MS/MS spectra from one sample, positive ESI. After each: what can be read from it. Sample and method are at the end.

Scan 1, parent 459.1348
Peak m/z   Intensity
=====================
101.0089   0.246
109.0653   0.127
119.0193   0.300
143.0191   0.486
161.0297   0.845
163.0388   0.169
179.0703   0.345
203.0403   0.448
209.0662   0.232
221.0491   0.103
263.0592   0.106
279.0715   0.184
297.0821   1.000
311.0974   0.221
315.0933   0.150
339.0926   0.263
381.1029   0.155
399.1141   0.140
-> Mass differences fit C2H4O2 to 399.1141, C6H10O5 to 297.0821, C6H12O6 to 279.0715. By mass alone: 109.0653 C7H9O+. Formula: undetermined. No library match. CE 27.5.

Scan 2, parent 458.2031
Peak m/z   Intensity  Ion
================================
67.0550    0.028
79.0549    0.031
89.0392    0.088      C7H5+
95.0496    0.024
103.0547   0.067      C8H7+
107.0495   0.041      C7H7O+
117.0337   0.088      C8H5O+
120.0811   1.000
131.0493   0.030
131.0705   0.042      C6H11O3+
135.0441   0.138      C8H7O2+
145.0278   0.085      C9H5O2+
161.0296   0.032
163.0391   0.756      C9H7O3+
164.0423   0.079
166.0865   0.463      C9H12NO2+
221.0303   0.040      C7H9O8+
395.0808   0.047
-> Ion formula probably C21H32NO10+. Confidence 0.81. CE 27.5.

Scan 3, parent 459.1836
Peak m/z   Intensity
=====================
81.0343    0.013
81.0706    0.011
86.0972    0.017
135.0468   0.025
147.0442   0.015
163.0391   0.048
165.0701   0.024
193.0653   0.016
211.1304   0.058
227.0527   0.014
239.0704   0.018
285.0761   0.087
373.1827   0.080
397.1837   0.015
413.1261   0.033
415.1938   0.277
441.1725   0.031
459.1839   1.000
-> Mass differences fit CO2 to 415.1938, C3H2O3 to 373.1827. By mass alone: 86.0972 C5H12N+. Formula: undetermined. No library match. CE 27.5.

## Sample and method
Organism listed for the study: Nyssa sinensis
Instrument: Q Exactive
Project: Reference metabolome of Nyssa sinensis, several tissues, redundant spectra removed
